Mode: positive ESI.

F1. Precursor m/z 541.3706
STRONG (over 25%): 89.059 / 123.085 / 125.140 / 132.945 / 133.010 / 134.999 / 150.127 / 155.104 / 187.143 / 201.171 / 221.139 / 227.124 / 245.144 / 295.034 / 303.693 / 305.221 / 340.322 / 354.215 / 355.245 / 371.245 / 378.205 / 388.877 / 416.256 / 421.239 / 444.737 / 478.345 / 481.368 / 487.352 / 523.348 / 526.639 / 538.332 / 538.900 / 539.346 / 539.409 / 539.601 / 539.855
Ion formula probably C30H53O8+. This scan alone may not settle the call. Retention time: 6.6 min.
